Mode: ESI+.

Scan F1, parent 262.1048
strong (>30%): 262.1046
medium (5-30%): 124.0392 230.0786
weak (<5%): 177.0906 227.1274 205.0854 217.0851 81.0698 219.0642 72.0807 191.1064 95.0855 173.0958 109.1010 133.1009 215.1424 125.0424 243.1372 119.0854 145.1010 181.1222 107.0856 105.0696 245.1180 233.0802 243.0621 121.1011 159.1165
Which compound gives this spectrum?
Best ion formula, uncertain: C12H17NNaO4+. A better scan would help confirm this. Elutes at 3.7 min.
Assigned peaks: 72.0807 C4H10N+ (loss of C8H7NaO4); 81.0698 C6H9+ (loss of C6H8NNaO4); 95.0855 C7H11+ (loss of C5H6NNaO4); 105.0696 C8H9+ (loss of C4H8NNaO4); 107.0856 C8H11+ (loss of C4H6NNaO4); 109.1010 C8H13+ (loss of C4H4NNaO4); 119.0854 C9H11+ (loss of C3H6NNaO4); 124.0392 C6H6NO2+ (loss of C6H11NaO2); 145.1010 C11H13+ (loss of CH4NNaO4); 173.0958 C12H13O+ (loss of H4NNaO3); 177.0906 C11H13O2+ (loss of CH4NNaO2); 181.1222 C11H17O2+ (loss of CNNaO2); 191.1064 C12H15O2+ (loss of H2NNaO2); 205.0854 C12H13O3+ (loss of H4NNaO); 230.0786 C11H13NNaO3+ (loss of CH4O); 262.1046 precursor
Chance of each structure for C12H17NO4 [M+Na]+: 12% Dihydroisoflavipucine, Cc1cc2c(c(=O)[nH]1)OC(C(O)CC(C)C)O2; 88% not listed

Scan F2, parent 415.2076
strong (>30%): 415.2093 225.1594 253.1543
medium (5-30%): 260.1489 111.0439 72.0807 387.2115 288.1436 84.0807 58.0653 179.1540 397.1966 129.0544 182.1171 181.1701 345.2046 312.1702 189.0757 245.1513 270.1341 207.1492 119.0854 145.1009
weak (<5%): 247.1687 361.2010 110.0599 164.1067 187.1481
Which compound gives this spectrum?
Losses from the precursor: H2O to 397.1966, C6H10O5 to 253.1543. Candidate ion formulas, none certain: C19H31N2O8+, score 0.52; C20H35N2O3S2+, score 0.42. The first would be C19H30N2O8 as [M+H]+. Assuming C19H31N2O8+: fragments: 397.1966 C19H29N2O7+, 387.2115 C18H31N2O7+, 288.1436 C13H22NO6+, 260.1489 C12H22NO5+, 253.1543 C13H21N2O3+, 247.1687 C16H23O2+, 225.1594 C12H21N2O2+, 207.1492 C12H19N2O+, 189.0757 C8H13O5+, 187.1481 C14H19+, 182.1171 C10H16NO2+, 181.1701 C11H21N2+, 179.1540 C11H19N2+, 164.1067 C10H14NO+, 145.1009 C11H13+, 129.0544 C6H9O3+, 119.0854 C9H11+, 111.0439 C6H7O2+, 110.0599 C6H8NO+, 84.0807 C5H10N+, 72.0807 C4H10N+, 58.0653 C3H8N+. Elutes at 3.7 min.

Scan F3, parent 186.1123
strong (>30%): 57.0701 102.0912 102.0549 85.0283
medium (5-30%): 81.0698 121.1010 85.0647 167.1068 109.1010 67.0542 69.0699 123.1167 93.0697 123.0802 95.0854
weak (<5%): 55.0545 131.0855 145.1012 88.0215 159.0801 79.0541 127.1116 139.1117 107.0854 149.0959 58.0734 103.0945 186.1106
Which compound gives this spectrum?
Likely formula C9H15NO3 ([M+H]+, ion C9H16NO3+). Elutes at 3.8 min.
Assigned peaks: 55.0545 C4H7+ (loss of C5H9NO3); 57.0701 C4H9+ (loss of C5H7NO3); 67.0542 C5H7+ (loss of C4H9NO3); 69.0699 C5H9+ (loss of C4H7NO3); 79.0541 C6H7+ (loss of C3H9NO3); 81.0698 C6H9+ (loss of C3H7NO3); 85.0283 C4H5O2+ (loss of C5H11NO); 85.0647 C5H9O+ (loss of C4H7NO2); 93.0697 C7H9+ (loss of C2H7NO3); 95.0854 C7H11+ (loss of C2H5NO3); 102.0549 C4H8NO2+ (loss of C5H8O); 102.0912 C5H12NO+ (loss of C4H4O2); 109.1010 C8H13+ (loss of CH3NO3); 123.0802 C8H11O+ (loss of CH5NO2); 186.1106 precursor
Chance of each structure for C9H15NO3 [M+H]+: 7% CC(=O)CC(=O)NC(=O)CC(C)C (in silico); 6% 2-methyl-N-(3-oxobutanoyl)butanamide, CCC(C)C(=O)NC(=O)CC(C)=O; 4% N-(3-oxobutanoyl)pentanamide, CCCCC(=O)NC(=O)CC(C)=O; 83% not listed

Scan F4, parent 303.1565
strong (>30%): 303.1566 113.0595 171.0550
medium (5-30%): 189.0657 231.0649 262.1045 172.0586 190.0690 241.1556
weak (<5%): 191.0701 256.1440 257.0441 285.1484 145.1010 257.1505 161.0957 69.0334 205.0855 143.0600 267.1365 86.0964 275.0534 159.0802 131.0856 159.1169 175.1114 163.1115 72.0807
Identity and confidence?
Best ion formula, uncertain: C16H24NaO4+. A better scan would help confirm this. Elutes at 3.8 min.

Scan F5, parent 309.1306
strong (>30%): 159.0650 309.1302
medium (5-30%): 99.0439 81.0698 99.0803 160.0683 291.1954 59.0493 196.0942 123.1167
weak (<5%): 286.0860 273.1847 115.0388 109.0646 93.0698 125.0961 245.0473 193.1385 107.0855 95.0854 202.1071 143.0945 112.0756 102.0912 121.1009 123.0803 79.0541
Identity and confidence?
Best ion formula, uncertain: C14H22NaO6+. This ion alone may not settle the call. Elutes at 3.8 min.
Assigned peaks: 59.0493 C3H7O+; 81.0698 C6H9+; 99.0439 C5H7O2+; 99.0803 C6H11O+; 159.0650 C7H11O4+ (loss of C7H11NaO2); 309.1302 precursor

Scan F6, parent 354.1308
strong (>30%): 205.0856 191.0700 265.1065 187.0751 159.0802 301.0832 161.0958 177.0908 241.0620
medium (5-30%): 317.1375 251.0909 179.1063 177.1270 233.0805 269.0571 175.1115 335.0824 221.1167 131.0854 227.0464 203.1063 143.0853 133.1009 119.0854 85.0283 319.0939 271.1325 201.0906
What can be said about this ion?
Probably not a sample metabolite as such: calcium adduct ion, CaC11H26N2O8+. Elutes at 3.8 min.

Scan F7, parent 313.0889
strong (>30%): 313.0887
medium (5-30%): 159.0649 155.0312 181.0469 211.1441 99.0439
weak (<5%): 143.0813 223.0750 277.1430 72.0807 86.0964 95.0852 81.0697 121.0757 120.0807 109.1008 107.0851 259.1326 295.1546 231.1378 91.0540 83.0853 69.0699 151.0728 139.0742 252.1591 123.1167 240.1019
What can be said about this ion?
Losses from the precursor: C5H8O4 to 181.0469. Small ions: 159.0649 C7H11O4+, 143.0813 C6H11N2O2+, 121.0757 C7H9N2+, 120.0807 C8H10N+, 109.1008 C8H13+, 107.0851 C8H11+, 99.0439 C5H7O2+, 95.0852 C7H11+, 91.0540 C7H7+, 86.0964 C5H12N+, 83.0853 C6H11+, 81.0697 C6H9+, 72.0807 C4H10N+, 69.0699 C5H9+. Elutes at 3.8 min.

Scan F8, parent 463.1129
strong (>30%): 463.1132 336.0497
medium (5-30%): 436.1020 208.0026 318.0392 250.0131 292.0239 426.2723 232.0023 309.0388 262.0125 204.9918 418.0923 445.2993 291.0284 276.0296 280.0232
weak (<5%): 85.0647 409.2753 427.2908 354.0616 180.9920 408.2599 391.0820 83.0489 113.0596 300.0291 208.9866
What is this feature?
Losses from the precursor: HCN to 436.1020, CH3NO to 418.0923. Small ions: 113.0596 C6H9O2+, 85.0647 C5H9O+, 83.0489 C5H7O+. Elutes at 3.8 min.

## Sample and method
Organism or sample type: Alternaria
Acquired on: Q Exactive
Time: 3 weeks
Material: fungal culture extract
Method: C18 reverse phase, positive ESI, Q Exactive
Extract: ethyl acetate
Project: Chemical and Genetic Fungal Diversity
MassIVE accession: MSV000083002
